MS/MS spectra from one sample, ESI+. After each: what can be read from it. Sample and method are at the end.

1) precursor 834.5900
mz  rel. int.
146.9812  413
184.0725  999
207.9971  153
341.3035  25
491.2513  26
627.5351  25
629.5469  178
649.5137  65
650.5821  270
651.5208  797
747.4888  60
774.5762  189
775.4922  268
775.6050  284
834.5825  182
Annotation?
Ion formula probably C46H86NNaO8P+. It comes off at 3447 s.
Fragment ions: 146.9812 = C2H5NaO4P+; 207.9971 = C3H8NNaO6P+; 747.4888 = C41H73NaO8P+ (C5H13N lost)

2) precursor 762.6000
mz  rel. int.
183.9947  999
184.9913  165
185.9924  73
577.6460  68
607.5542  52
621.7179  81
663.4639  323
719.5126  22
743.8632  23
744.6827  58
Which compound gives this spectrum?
Ion formula probably C42H85NO8P+. This scan alone may not settle the call. It comes off at 3453 s.

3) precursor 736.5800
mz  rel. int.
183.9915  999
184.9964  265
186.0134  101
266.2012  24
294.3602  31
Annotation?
Ion formula probably C40H83NO8P+. Class: Glycerophospholipids. This scan alone may not settle the call. It comes off at 3454 s.
Fragment ions: 183.9915 = C7H5O4P+•

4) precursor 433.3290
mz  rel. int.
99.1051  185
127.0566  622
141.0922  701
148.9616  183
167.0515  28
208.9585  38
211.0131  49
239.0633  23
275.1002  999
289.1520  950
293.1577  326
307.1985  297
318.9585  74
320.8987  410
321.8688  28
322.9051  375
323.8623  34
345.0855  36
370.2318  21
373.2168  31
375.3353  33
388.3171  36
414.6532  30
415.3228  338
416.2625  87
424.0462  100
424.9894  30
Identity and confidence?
Ion formula probably C27H45O4+. Some main peaks are unassigned, so the spectrum may be mixed. It comes off at 3456 s.

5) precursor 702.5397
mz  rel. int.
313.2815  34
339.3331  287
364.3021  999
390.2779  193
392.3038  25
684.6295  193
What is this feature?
Ion formula probably C39H77NO7P+. This scan alone may not settle the call. It comes off at 3461 s.

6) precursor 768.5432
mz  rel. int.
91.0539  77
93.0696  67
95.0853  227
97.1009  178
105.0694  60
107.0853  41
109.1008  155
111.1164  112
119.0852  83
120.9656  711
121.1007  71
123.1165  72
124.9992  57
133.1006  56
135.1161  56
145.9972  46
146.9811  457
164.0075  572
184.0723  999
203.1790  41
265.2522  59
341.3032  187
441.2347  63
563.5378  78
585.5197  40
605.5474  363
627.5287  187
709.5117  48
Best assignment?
Neutral losses: C2H8NO4P to 627.5287. Small ions: 135.1161 C10H15+, 133.1006 C10H13+, 123.1165 C9H15+, 121.1007 C9H13+, 119.0852 C9H11+, 111.1164 C8H15+, 109.1008 C8H13+, 105.0694 C8H9+, 97.1009 C7H13+, 95.0853 C7H11+, 93.0696 C7H9+, 91.0539 C7H7+. No formula scored well. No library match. It comes off at 3462 s.

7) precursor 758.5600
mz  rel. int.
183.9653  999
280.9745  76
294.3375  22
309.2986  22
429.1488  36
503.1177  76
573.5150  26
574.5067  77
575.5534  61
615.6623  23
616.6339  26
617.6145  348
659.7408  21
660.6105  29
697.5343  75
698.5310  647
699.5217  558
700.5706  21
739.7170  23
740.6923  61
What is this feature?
Ion formula probably C40H82NNaO8P+. Another ion of the same compound would help confirm this. It comes off at 3473 s.

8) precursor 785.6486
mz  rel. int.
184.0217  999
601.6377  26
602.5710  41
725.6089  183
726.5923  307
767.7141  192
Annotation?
Ion formula probably C45H90N2O6P+. Some main peaks are unassigned, so the spectrum may be mixed. It comes off at 3485 s.

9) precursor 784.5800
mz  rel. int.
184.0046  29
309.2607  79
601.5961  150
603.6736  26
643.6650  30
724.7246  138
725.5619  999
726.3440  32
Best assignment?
Ion formula probably C44H83NO8P+. This scan alone may not settle the call. Some main peaks are unassigned, so the spectrum may be mixed. It comes off at 3486 s.

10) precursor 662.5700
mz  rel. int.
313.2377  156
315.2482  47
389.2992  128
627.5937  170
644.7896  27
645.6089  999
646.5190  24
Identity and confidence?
Ion formula C41H76NO5+; adduct and structure open. This scan alone may not settle the call. Some main peaks are unassigned, so the spectrum may be mixed. It comes off at 3489 s.

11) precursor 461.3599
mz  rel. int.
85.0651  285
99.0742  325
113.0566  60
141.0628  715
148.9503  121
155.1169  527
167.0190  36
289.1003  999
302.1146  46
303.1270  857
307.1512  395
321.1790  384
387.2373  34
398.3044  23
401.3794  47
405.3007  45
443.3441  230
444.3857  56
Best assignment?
Ion formula probably C29H49O4+. Some main peaks are unassigned, so the spectrum may be mixed. It comes off at 3491 s.

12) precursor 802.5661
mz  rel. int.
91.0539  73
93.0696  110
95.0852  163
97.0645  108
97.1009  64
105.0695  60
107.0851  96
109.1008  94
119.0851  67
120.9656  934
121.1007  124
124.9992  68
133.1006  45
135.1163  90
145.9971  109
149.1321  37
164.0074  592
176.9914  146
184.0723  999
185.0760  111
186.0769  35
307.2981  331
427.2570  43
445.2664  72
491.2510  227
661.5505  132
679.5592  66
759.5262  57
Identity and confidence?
Ion formula probably C45H82NNaO7P+. Class: Glycerophospholipids. It comes off at 3491 s.
Fragment ions: 91.0539 = C7H7+; 93.0696 = C7H9+; 95.0852 = C7H11+; 97.0645 = C6H9O+; 97.1009 = C7H13+; 105.0695 = C8H9+; 107.0851 = C8H11+; 109.1008 = C8H13+; 119.0851 = C9H11+; 121.1007 = C9H13+; 133.1006 = C10H13+; 135.1163 = C10H15+; 145.9971 = C2H6NNaO3P+; 164.0074 = C2H8NNaO4P+; 176.9914 = C3H7NaO5P+; 307.2981 = C21H39O+; 445.2664 = C21H43NaO6P+; 491.2510 = C25H41NaO6P+; 661.5505 = C43H74NaO3+ (C2H8NO4P lost); 759.5262 = C43H77NaO7P+ (C2H5N lost)

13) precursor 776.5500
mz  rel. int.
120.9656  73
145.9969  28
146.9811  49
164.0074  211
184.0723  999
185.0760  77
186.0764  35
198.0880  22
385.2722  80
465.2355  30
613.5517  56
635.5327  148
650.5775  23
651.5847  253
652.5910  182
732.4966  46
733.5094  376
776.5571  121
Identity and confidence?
Ion formula probably C45H79NO7P+. This scan alone may not settle the call. It comes off at 3492 s.
Fragment ions: 184.0723 = C5H15NO4P+; 385.2722 = C25H37O3+; 613.5517 = C41H73O3+ (C4H6NO4P lost); 732.4966 = C42H71NO7P+ (C3H8 lost); 776.5571 = C45H79NO7P+ precursor

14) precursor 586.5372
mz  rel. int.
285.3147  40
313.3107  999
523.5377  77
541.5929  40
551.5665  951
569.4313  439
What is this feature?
Ion formula probably C35H72NO5+. This scan alone may not settle the call. Some main peaks are unassigned, so the spectrum may be mixed. It comes off at 3495 s.

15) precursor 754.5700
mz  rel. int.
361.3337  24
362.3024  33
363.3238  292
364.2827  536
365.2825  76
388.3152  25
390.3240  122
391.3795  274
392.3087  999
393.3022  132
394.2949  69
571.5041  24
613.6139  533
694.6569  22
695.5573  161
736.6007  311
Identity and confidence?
Ion formula C43H81NO7P+; adduct and structure open. This scan alone may not settle the call. It comes off at 3496 s.
Fragment ions: 363.3238 = C24H43O2+; 364.2827 = C22H38NO3+; 365.2825 = C26H37O+; 393.3022 = C27H39NO+•; 394.2949 = C23H40NO4+; 613.6139 = C42H79NO+•; 695.5573 = C41H78NO5P+•

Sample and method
Species: Mus musculus
MS platform: LTQ Orbitrap Velos
Method: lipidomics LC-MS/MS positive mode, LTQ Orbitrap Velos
Time: 1 days
Material: lung
Dataset: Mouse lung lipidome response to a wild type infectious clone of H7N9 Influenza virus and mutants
Tags: omics, lipidomics, H7N9
Accession: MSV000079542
